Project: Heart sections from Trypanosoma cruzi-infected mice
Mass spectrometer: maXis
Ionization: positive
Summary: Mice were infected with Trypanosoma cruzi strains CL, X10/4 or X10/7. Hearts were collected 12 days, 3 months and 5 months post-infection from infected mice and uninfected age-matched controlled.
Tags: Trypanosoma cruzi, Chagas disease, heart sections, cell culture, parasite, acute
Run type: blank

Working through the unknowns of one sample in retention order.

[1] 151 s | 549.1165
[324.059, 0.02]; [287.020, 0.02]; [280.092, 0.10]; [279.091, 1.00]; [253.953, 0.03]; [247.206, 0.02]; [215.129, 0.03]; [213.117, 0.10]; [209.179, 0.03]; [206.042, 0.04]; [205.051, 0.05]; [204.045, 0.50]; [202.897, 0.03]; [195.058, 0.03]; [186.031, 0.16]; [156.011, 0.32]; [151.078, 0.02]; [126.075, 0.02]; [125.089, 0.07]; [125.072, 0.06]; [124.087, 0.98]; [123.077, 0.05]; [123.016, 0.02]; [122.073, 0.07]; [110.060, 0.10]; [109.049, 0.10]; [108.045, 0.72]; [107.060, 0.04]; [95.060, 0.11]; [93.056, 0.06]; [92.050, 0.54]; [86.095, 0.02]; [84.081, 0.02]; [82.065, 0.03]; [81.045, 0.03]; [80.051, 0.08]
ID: Low-mass fragments fit 125.072 C6H9N2O+, 80.051 C5H6N+.

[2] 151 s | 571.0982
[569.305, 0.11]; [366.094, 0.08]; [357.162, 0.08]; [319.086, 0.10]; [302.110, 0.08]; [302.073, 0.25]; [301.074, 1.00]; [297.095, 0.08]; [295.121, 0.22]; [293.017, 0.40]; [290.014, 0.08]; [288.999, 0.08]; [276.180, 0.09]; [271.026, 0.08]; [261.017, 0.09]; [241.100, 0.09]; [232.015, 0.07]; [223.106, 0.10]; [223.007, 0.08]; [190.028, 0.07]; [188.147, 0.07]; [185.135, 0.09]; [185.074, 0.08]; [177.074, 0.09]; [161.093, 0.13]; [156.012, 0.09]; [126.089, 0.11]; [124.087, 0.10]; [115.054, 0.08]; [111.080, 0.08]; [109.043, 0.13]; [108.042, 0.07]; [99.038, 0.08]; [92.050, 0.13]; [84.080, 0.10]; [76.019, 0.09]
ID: Low-mass fragments fit 92.050 C6H6N+, 84.080 C5H10N+.

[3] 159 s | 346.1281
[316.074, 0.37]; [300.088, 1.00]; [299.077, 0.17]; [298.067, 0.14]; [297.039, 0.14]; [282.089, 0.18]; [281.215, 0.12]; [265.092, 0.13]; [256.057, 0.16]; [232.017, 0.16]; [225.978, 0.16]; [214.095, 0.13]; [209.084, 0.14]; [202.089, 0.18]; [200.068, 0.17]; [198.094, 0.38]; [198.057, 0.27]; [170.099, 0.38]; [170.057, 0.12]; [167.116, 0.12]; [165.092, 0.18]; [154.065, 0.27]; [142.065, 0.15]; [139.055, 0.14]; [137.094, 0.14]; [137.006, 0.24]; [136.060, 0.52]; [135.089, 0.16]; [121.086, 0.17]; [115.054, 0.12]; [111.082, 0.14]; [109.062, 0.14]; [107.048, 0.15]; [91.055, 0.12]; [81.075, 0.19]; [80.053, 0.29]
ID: Neutral losses: C2H6O to 300.088, C6H10O4 to 200.068. Low-mass fragments fit 142.065 C10H8N+, 121.086 C5H13O3+, 111.082 C7H11O+, 91.055 C7H7+.

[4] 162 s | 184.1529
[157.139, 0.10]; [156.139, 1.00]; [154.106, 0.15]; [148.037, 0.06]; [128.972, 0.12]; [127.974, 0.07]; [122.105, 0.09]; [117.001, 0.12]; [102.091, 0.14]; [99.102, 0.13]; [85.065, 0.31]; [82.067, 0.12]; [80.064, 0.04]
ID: Reads as inorganic or metal-containing ion. This scan alone may not settle the call.

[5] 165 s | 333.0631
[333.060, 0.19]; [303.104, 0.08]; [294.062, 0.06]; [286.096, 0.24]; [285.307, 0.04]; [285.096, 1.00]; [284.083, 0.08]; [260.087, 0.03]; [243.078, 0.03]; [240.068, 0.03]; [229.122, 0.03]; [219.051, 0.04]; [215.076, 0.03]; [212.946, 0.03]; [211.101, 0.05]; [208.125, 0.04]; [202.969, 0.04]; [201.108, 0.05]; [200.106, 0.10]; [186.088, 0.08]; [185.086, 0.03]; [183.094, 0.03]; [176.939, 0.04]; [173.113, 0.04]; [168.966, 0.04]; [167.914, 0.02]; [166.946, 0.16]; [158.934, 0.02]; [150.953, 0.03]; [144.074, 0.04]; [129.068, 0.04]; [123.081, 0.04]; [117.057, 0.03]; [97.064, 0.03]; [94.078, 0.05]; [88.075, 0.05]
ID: [M+Na]+ of C12H14N4O4S; a weak lead is Sulfadoxine, COc1ncnc(NS(=O)(=O)c2ccc(N)cc2)c1OC or something close to it. This ion alone may not settle the call.
Fragment ions: 88.075: C4H10NO+; 285.096: C12H14N4NaO3+ loss of OS; 333.060: precursor

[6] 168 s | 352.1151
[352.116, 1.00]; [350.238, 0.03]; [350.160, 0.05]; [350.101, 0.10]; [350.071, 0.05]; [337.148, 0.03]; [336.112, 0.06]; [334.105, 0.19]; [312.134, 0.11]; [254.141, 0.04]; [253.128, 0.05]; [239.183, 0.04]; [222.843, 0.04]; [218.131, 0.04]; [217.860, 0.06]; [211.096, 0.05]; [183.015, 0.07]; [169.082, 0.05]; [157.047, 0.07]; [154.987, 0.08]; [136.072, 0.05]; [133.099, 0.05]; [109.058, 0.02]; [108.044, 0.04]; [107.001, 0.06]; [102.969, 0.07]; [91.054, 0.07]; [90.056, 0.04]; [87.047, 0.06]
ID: Composition C18H19NNaO5+; not identified further. This ion alone may not settle the call.

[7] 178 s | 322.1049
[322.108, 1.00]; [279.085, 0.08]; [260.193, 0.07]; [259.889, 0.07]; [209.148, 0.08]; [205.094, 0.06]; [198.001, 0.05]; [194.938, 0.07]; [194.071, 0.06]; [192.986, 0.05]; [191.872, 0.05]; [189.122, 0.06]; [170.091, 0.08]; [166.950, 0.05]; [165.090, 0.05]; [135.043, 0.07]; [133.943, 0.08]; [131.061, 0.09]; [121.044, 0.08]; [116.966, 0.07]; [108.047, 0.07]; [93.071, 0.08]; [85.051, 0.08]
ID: Composition C17H17NNaO4+; not identified further. This ion alone may not settle the call.

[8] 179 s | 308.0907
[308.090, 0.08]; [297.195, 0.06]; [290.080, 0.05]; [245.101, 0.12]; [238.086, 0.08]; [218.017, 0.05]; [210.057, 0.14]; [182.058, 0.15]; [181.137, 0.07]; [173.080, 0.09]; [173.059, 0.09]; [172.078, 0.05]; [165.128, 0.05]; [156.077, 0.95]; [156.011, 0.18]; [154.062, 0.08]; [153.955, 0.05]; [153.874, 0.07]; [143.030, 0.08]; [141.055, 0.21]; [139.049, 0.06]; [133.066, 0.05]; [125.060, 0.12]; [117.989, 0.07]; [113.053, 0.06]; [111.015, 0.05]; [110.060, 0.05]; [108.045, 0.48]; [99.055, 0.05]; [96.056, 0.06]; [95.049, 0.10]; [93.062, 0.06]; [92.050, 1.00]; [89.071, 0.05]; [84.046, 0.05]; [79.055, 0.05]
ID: Tentative formulas, best first: C10H18N3O6S+, score 0.33. Low-mass fragments fit 92.050 C6H6N+, 89.071 C3H9N2O+, 84.046 C4H6NO+.

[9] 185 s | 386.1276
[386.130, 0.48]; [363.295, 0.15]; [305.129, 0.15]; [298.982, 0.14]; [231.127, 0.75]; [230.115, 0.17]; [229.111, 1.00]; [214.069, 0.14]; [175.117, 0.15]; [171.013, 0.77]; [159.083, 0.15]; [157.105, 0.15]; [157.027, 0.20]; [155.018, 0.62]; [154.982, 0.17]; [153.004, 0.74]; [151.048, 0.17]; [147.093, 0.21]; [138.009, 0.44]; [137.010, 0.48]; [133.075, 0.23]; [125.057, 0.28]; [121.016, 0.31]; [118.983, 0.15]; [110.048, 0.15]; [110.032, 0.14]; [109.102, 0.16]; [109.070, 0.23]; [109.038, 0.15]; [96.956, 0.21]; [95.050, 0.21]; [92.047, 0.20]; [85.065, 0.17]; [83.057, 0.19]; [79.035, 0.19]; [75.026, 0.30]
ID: Ion C18H20N5O3S+, likely [M+H]+ of C18H19N5O3S; structure open. This scan alone may not settle the call.
Ranked candidates for C18H19N5O3S [M+H]+: 13% COc1ccc(C)c(Nc2nccnc2NS(=O)(=O)c2cccc(N)c2)c1; 87% something else
Fragment ions: 75.026: C3H7S+; 85.065: C5H9O+; 95.050: C6H7O+; 109.102: C8H13+; 133.075: C8H9N2+; 137.010: C4HN4O2+; 147.093: C9H11N2+; 153.004: C4HN4O3+; 214.069: C13H12NS+; 386.130: precursor

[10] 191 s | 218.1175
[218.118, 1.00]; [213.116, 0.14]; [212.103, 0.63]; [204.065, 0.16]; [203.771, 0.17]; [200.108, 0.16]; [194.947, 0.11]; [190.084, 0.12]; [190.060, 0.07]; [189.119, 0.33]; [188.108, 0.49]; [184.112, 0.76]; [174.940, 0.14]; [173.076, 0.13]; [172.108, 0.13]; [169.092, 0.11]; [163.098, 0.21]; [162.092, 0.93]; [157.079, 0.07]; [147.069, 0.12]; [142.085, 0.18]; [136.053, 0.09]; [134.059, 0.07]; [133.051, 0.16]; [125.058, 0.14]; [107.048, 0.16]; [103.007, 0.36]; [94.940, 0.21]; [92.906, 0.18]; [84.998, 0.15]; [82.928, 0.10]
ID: Ion C13H16NO2+, likely [M+H]+ of C13H15NO2; structure open.

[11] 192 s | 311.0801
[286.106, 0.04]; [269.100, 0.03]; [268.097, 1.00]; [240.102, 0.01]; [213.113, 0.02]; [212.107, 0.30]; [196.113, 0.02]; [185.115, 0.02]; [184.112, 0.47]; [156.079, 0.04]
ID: Best ion formula, uncertain: C12H15N4O4S+. Much of the strong signal is not assigned to this ion.

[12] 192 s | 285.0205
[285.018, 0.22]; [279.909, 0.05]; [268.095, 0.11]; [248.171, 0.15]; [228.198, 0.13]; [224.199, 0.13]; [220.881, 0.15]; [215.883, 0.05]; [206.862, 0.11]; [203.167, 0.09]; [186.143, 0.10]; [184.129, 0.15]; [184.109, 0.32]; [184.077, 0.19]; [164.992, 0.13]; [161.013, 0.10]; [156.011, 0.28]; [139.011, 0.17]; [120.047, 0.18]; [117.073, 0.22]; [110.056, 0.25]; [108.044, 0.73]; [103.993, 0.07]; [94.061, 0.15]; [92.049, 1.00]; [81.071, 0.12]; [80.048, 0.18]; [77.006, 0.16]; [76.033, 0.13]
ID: [M+H]+ of C10H9ClN4O2S; a weak lead is Sulfachloropyridazine, Nc1ccc(S(=O)(=O)Nc2ccc(Cl)nn2)cc1 or something close to it.

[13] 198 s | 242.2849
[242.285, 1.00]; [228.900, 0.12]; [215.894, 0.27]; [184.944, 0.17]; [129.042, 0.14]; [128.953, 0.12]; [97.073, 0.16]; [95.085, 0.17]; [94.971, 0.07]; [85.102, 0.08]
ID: Best ion formula, uncertain: C16H36N+.

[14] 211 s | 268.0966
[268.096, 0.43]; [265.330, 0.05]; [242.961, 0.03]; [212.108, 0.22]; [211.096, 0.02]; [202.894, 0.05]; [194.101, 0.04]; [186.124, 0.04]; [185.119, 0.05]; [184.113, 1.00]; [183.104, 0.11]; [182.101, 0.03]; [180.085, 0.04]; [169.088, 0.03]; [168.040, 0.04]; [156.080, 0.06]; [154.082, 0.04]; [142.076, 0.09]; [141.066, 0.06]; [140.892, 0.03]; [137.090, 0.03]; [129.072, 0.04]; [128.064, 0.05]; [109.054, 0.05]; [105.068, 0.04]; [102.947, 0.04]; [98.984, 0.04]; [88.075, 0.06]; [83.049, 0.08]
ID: Best ion formula, uncertain: C16H14NO3+.
Ranked candidates for C16H15NO4 [M+H-H2O]+: 49% Coumarin 343, O=C(O)c1cc2cc3c4c(c2oc1=O)CCCN4CCC3; 51% something else
Fragment ions: 83.049: C5H7O+; 156.080: C11H10N+; 184.113: C13H14N+ loss of C3O3; 212.108: C14H14NO+ loss of C2O2; 268.096: precursor

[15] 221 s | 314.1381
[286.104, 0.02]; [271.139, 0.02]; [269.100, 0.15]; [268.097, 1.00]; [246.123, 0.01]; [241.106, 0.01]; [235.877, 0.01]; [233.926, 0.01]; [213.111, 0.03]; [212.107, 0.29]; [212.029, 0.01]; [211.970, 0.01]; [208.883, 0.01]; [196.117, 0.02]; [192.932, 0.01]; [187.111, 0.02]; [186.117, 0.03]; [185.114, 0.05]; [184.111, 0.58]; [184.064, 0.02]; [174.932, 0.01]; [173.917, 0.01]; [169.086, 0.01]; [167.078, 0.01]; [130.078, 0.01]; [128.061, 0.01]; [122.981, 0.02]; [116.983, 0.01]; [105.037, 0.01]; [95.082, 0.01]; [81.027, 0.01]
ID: Tentatively Coumarin 314, CCOC(=O)c1cc2cc3c4c(c2oc1=O)CCCN4CCC3 (C18H19NO4, [M+H]+).
Ranked candidates for C18H19NO4 [M+H]+: 52% Coumarin 314, CCOC(=O)c1cc2cc3c4c(c2oc1=O)CCCN4CCC3; 48% something else
Fragment ions: 184.111: C13H14N+; 212.107: C14H14NO+; 268.097: C16H14NO3+ loss of C2H6O

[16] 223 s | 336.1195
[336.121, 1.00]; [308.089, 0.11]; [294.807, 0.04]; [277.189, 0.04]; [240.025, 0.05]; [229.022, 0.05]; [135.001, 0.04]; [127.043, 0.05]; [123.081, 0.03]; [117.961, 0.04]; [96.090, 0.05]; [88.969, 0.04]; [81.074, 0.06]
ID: Composition C18H19NNaO4+; not identified further. This ion alone may not settle the call.
